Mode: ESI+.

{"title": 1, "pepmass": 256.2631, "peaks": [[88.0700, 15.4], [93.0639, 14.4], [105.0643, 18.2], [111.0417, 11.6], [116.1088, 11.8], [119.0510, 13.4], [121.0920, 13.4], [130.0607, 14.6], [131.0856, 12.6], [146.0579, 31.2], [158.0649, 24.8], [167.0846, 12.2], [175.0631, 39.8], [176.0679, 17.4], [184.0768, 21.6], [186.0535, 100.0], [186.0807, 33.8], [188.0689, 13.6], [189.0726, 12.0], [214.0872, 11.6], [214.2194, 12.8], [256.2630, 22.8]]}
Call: Tentative composition C16H34NO+. The call may need more than this one scan. Some main peaks are unassigned, so the spectrum may be mixed. RT 504 s.

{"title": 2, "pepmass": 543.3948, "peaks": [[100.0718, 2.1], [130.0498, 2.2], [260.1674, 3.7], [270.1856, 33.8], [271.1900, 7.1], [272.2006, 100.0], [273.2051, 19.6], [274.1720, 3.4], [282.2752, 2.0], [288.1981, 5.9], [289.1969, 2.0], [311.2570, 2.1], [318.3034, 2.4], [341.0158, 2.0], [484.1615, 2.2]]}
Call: Tentative composition C36H51N2O2+. RT 376 s.
Fragment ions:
270.1856 = C18H24NO+
272.2006 = C18H26NO+

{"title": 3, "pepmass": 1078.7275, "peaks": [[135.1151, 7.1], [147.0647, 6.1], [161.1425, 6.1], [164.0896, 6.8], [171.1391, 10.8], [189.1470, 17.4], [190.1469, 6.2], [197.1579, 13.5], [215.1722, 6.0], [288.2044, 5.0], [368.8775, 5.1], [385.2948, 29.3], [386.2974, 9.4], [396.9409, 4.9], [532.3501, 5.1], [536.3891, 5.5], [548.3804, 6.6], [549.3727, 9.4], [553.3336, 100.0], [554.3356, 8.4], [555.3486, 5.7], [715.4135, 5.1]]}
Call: Tentative composition C56H104NO18+. Another ion of the same compound would help confirm this. Some main peaks are unassigned, so the spectrum may be mixed. RT 479 s.

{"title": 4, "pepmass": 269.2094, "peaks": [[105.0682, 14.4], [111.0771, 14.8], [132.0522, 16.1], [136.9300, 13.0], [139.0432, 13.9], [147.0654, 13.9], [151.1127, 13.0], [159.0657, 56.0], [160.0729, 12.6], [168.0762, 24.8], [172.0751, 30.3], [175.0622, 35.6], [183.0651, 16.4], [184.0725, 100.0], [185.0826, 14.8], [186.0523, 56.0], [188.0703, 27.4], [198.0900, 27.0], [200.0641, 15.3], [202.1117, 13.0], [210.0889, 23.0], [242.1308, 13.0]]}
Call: Not annotated. RT 405 s.

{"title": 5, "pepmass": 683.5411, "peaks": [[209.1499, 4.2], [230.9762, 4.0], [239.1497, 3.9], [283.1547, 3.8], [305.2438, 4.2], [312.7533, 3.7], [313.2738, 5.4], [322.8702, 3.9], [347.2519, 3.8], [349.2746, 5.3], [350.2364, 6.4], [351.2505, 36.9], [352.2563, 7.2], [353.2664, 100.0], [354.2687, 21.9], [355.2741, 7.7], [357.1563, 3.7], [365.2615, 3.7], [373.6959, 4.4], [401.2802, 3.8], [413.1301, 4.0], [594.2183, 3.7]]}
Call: Tentative composition C38H76NaO8+. This scan alone may not settle the call. RT 514 s.
Fragment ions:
209.1499 = C11H22NaO2+
305.2438 = C18H34NaO2+
313.2738 = C19H37O3+
349.2746 = C22H37O3+

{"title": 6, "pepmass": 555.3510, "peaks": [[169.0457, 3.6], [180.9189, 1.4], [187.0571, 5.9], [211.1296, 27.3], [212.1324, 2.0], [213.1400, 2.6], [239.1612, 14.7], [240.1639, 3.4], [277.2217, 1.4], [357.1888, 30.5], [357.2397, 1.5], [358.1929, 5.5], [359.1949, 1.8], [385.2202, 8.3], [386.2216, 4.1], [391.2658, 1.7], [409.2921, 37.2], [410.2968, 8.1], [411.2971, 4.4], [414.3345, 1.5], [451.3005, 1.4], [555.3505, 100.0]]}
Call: Tentatively CCCCCCCCCC(CC(=O)O)OC(=O)CC(CCCCCCC)OC1OC(C)C(O)C(O)C1O or a related isomer (C28H52O9, [M+Na]+). Likely class: Fatty Acyls. RT 495 s.
Ranked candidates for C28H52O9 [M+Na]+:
CCCCCCCCCC(CC(=O)O)OC(=O)CC(CCCCCCC)OC1OC(C)C(O)C(O)C1O (40%)
CCCCCCCCCC(CC(=O)OC(CCCCCCC)CC(=O)O)OC1OC(C)C(O)C(O)C1O (15%)
none of these (45%)
Fragment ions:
169.0457 = C6H10NaO4+
187.0571 = C6H12NaO5+
211.1296 = C10H20NaO3+
239.1612 = C12H24NaO3+
391.2658 = C20H39O7+
409.2921 = C22H42NaO5+
555.3505 = C28H52NaO9+ (precursor)

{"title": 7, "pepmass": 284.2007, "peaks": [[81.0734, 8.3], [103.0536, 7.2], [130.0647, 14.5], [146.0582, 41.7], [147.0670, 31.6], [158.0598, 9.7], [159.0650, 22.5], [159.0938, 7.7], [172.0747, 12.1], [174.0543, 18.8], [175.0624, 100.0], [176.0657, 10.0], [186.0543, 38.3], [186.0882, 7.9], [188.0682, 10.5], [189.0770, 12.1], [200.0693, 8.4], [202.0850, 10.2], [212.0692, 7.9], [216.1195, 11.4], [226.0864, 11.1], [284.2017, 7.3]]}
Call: Ion C19H26NO+, likely [M+H]+ of C19H25NO; structure open. Some main peaks are unassigned, so the spectrum may be mixed. RT 382 s.

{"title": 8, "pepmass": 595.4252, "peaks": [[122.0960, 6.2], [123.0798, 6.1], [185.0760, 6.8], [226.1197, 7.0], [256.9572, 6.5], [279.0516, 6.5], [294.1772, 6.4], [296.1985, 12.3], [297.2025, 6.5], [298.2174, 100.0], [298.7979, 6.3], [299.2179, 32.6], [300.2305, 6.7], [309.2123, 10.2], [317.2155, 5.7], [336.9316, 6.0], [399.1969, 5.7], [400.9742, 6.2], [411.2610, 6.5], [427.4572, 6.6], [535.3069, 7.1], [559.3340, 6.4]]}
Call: Tentative composition C40H55N2O2+. This scan alone may not settle the call. RT 395 s.
Fragment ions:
122.0960 = C8H12N+
123.0798 = C8H11O+
296.1985 = C20H26NO+
298.2174 = C20H28NO+
300.2305 = C20H30NO+

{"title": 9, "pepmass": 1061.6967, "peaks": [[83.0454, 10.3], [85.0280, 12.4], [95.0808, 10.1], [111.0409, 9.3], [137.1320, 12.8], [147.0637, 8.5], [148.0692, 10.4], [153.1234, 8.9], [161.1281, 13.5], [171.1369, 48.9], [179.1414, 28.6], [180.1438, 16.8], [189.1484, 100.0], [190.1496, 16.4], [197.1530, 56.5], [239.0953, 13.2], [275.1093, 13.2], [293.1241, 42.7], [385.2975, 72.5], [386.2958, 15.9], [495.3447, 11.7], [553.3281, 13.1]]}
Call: Tentative composition C56H101O18+. Another ion of the same compound would help confirm this. RT 478 s.
Fragment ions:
85.0280 = C4H5O2+
137.1320 = C10H17+
147.0637 = C6H11O4+
171.1369 = C10H19O2+
179.1414 = C12H19O+
189.1484 = C10H21O3+
197.1530 = C12H21O2+
293.1241 = C12H21O8+
386.2958 = C29H38+•
495.3447 = C32H47O4+

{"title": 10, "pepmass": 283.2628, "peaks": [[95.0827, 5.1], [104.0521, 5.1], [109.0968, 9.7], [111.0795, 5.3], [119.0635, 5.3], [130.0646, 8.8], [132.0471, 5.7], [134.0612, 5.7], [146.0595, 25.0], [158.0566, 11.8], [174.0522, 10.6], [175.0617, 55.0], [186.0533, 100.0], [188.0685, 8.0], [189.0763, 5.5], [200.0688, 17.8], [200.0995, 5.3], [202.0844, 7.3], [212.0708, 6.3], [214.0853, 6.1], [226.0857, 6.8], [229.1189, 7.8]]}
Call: Tentative composition C18H35O2+. This scan alone may not settle the call. Some main peaks are unassigned, so the spectrum may be mixed. RT 510 s.

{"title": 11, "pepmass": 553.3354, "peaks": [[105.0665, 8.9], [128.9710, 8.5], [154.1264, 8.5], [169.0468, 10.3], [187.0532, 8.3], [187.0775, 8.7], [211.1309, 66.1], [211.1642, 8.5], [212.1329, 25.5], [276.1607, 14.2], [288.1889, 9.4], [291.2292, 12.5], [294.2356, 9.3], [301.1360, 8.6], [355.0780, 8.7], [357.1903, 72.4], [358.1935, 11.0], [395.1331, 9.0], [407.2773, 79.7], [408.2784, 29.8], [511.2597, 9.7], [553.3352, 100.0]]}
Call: Ion C28H50NaO9+, likely [M+Na]+ of C28H50O9; structure open. Likely class: Fatty Acyls. This scan alone may not settle the call. RT 475 s.
Ranked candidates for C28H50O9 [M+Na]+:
CCCCCCC=CCC(CC(=O)OC(CCCCCCC)CC(=O)O)OC1OC(C)C(O)C(O)C1O (11%)
CCCCCCCC=CC(CC(=O)O)OC(=O)CC(CCCCCCC)OC1OC(C)C(O)C(O)C1O (in silico) (10%)
none of these (79%)
Fragment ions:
169.0468 = C6H10NaO4+
288.1889 = C22H24+•
294.2356 = C22H30+•
407.2773 = C22H40NaO5+
553.3352 = C28H50NaO9+ (precursor)

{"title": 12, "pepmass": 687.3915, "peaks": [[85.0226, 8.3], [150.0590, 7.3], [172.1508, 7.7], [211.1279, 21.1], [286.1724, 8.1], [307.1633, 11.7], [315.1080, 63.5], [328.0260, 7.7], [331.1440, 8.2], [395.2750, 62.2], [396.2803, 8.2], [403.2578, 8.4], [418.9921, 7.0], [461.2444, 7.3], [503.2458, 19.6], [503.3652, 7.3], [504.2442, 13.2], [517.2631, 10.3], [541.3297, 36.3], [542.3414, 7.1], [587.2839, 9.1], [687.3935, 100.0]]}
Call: Tentative composition C33H60NaO13+. RT 441 s.
Fragment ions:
315.1080 = C14H19O8+
395.2750 = C21H40NaO5+
541.3297 = C27H50NaO9+
687.3935 = C33H60NaO13+ (precursor)

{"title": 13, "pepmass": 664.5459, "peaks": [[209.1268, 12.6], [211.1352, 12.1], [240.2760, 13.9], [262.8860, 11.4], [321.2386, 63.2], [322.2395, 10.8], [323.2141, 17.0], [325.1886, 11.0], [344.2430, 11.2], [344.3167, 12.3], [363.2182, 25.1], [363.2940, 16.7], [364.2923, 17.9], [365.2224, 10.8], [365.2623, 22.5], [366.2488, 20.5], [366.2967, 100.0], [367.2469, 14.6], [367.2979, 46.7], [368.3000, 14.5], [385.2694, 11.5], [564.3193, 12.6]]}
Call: Tentative composition C40H74NO6+. This scan alone may not settle the call. RT 469 s.

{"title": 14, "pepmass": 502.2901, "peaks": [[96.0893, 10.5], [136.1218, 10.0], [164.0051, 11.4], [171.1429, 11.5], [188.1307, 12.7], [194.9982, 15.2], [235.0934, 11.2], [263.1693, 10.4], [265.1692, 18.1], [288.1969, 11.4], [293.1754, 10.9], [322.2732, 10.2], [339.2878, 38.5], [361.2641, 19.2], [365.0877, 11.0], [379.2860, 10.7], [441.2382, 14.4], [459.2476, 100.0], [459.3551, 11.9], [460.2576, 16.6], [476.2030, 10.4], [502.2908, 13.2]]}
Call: Ion C23H46NNaO7P+, likely [M+Na]+ of C23H46NO7P; structure open. Likely class: Glycerophospholipids. RT 417 s.
Fragment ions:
441.2382 = C21H39NaO6P+ (C2H7NO lost)
459.2476 = C21H41NaO7P+ (C2H5N lost)
502.2908 = C23H46NNaO7P+ (precursor)

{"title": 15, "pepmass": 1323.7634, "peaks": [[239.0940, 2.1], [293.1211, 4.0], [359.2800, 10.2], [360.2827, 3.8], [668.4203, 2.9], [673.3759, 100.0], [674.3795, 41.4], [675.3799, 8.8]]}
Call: Tentative composition C64H116NaO26+. Another ion of the same compound would help confirm this. Some main peaks are unassigned, so the spectrum may be mixed. RT 422 s.

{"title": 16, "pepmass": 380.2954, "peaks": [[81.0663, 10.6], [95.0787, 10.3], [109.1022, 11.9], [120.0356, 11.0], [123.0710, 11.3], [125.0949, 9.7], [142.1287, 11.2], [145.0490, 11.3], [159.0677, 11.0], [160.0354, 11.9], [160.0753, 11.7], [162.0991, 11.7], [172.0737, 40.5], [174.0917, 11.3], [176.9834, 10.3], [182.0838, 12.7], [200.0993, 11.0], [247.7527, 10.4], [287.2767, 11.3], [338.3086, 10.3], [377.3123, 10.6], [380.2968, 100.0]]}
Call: Tentative composition C26H38NO+. This scan alone may not settle the call. Some main peaks are unassigned, so the spectrum may be mixed. RT 501 s.

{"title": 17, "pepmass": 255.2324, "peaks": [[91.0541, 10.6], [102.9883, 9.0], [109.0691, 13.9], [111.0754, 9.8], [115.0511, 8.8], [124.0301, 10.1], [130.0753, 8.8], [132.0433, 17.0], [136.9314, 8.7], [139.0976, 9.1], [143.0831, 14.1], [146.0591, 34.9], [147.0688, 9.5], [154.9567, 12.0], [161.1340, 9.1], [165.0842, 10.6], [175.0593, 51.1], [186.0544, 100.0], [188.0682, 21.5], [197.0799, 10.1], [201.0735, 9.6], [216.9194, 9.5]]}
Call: Tentative composition C16H31O2+. Some main peaks are unassigned, so the spectrum may be mixed. RT 408 s.

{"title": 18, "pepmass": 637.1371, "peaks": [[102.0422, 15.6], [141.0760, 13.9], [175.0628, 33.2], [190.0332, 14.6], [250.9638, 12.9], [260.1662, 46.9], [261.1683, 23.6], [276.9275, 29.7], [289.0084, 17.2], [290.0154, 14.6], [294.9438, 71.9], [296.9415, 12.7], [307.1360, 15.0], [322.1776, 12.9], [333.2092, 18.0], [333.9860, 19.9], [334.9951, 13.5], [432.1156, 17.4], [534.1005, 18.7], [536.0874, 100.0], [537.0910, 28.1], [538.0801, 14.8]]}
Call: Tentative formulas, best first: C20H31N4NaO16P+ 0.09. Fragments with one fitting formula: 141.0760 C5H9N4O+. RT 398 s.

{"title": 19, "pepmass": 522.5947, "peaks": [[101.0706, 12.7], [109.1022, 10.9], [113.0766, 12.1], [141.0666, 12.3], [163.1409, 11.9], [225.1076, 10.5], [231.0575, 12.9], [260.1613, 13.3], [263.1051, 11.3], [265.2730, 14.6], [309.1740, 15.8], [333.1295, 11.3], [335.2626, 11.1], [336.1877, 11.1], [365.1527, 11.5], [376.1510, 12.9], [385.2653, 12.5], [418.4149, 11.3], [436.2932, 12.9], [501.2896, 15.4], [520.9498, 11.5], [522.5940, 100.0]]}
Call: Tentative composition C36H76N+. This scan alone may not settle the call. Some main peaks are unassigned, so the spectrum may be mixed. RT 501 s.

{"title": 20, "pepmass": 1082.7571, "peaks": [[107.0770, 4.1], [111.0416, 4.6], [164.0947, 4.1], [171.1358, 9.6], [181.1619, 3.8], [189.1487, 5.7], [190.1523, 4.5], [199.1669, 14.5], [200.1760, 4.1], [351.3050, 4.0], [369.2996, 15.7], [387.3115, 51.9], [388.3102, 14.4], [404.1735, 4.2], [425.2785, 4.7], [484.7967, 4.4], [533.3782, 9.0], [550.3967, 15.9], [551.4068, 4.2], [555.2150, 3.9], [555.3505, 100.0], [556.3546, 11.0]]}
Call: Tentative composition C56H108NO18+. Another ion of the same compound would help confirm this. Some main peaks are unassigned, so the spectrum may be mixed. RT 499 s.

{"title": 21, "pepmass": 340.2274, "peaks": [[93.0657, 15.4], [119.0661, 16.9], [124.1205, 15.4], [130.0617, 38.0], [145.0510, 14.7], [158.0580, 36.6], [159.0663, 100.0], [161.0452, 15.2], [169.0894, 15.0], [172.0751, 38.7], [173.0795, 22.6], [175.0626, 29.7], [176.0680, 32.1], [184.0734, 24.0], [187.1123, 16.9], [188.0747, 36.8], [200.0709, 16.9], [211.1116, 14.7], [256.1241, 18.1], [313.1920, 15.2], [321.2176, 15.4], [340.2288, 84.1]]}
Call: The ion is C22H30NO2+. Some main peaks are unassigned, so the spectrum may be mixed. RT 415 s.

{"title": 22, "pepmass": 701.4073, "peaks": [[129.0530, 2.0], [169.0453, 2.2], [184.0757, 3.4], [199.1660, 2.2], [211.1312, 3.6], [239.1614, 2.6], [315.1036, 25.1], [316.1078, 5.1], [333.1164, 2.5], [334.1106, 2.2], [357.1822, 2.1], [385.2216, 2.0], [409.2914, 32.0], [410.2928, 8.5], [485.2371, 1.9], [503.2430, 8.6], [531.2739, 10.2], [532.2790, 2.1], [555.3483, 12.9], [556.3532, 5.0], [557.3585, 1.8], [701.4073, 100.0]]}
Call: Tentatively CCCCCCCCCC(CC(=O)O)OC(=O)CC(CCCCCCC)OC1OC(C)C(O)C(O)C1OC1OC(C)C(O)C(O)C1O or a related isomer (C34H62O13, [M+Na]+). Likely class: Fatty Acyls. RT 460 s.
Ranked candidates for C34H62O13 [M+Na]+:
CCCCCCCCCC(CC(=O)O)OC(=O)CC(CCCCCCC)OC1OC(C)C(O)C(O)C1OC1OC(C)C(O)C(O)C1O (38%)
none of these (62%)
Fragment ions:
129.0530 = C4H10NaO3+
239.1614 = C12H24NaO3+
315.1036 = C12H20NaO8+
485.2371 = C22H38NaO10+
503.2430 = C22H40NaO11+
531.2739 = C24H44NaO11+
555.3483 = C28H52NaO9+
701.4073 = C34H62NaO13+ (precursor)

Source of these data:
Source: Pseudomonas aeruginosa
Mass spectrometer: maXis
Strain: PA14
Treatment: no bicarbonate (control)
Data set: Bicarbonate and Pseudomonas 3D
